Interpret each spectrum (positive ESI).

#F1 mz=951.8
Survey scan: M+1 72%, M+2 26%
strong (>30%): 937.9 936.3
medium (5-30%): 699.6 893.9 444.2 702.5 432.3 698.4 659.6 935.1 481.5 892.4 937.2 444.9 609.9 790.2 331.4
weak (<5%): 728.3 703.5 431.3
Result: Tentative composition C62H111O6+. A better scan would help confirm this. tR 101.4 min. CE 35.

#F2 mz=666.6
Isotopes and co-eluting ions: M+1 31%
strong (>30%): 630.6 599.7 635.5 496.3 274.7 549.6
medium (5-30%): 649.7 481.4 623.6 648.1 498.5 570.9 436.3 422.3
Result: Reads as inorganic or metal-containing ion. Confidence 0.65. tR 101.5 min. CE 35.

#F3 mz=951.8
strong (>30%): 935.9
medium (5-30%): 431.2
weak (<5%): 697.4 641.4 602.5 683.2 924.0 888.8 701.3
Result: Tentative composition C62H111O6+. A better scan would help confirm this. tR 101.6 min. CE 35.

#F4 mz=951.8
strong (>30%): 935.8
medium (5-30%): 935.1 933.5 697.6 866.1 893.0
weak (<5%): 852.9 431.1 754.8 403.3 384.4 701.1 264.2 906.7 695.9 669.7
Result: Tentative composition C62H111O6+. A better scan would help confirm this. tR 101.6 min. CE 35.

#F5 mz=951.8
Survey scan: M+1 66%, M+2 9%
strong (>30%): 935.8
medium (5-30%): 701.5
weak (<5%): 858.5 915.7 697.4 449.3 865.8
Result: Tentative composition C62H111O6+. A better scan would help confirm this. tR 101.7 min. CE 35.

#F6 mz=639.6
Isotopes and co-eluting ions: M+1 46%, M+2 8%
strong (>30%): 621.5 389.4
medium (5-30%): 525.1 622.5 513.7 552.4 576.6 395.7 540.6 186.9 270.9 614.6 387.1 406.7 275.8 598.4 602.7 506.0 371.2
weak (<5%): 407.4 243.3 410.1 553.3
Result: Reads as inorganic or metal-containing ion. Confidence 0.65. tR 102.5 min. CE 35.

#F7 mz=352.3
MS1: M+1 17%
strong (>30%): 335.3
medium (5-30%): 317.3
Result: Tentative composition C22H42NO2+. A better scan would help confirm this. tR 102.7 min. CE 35.

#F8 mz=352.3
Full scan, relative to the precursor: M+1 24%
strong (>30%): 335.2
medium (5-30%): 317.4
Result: Tentative composition C22H42NO2+. A better scan would help confirm this. tR 102.7 min. CE 35.

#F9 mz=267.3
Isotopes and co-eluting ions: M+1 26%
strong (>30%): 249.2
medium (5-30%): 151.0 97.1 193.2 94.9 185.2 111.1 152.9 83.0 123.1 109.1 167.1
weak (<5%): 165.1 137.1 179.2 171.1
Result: Tentative composition C18H35O+. A better scan would help confirm this. tR 103.3 min. CE 35.

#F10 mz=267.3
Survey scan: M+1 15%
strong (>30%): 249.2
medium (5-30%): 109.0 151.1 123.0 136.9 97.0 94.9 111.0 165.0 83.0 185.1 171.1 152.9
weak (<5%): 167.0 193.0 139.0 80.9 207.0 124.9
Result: Tentative composition C18H35O+. A better scan would help confirm this. tR 103.3 min. CE 35.

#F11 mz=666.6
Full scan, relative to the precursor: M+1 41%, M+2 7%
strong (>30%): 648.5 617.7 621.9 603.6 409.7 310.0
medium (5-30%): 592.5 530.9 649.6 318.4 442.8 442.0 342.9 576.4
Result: Reads as inorganic or metal-containing ion. Confidence 0.65. tR 103.6 min. CE 35.

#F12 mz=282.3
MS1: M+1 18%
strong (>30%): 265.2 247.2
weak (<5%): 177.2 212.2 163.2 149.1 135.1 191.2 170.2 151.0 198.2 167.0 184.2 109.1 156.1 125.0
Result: Tentative composition C18H36NO+. A better scan would help confirm this. tR 104.9 min. CE 35.

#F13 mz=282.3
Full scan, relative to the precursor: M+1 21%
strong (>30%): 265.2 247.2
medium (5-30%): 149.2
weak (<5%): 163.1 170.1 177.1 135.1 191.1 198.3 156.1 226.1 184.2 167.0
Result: Tentative composition C18H36NO+. A better scan would help confirm this. tR 104.9 min. CE 35.

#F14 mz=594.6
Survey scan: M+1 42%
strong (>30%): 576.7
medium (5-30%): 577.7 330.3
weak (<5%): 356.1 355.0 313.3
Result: Reads as inorganic or metal-containing ion. A better scan would help confirm this. Confidence 0.78. tR 104.9 min. CE 35.

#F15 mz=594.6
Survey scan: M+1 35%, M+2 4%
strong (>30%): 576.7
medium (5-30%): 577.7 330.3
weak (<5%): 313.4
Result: Reads as inorganic or metal-containing ion. A better scan would help confirm this. Confidence 0.78. tR 104.9 min. CE 35.

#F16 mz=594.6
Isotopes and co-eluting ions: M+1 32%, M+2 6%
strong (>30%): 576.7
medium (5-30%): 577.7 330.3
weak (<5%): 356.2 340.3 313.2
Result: Reads as inorganic or metal-containing ion. A better scan would help confirm this. Confidence 0.78. tR 104.9 min. CE 35.

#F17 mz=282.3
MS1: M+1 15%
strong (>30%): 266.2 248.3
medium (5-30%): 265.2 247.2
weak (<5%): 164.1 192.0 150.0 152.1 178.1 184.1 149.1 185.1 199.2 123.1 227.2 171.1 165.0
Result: Tentative composition C18H36NO+. A better scan would help confirm this. tR 105.0 min. CE 35.

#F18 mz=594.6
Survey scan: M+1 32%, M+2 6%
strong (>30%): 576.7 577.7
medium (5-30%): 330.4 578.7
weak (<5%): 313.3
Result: Reads as inorganic or metal-containing ion. A better scan would help confirm this. Confidence 0.78. tR 105.0 min. CE 35.

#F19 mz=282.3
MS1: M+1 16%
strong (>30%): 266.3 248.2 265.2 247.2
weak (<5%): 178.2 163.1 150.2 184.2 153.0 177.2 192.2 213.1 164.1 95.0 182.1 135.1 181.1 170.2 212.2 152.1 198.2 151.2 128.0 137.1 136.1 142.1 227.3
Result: Tentative composition C18H36NO+. A better scan would help confirm this. tR 105.0 min. CE 35.

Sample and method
Acquired on: LTQ-FT (Thermo Fisher Scientific)
Sample metadata: a blank or control run
Title: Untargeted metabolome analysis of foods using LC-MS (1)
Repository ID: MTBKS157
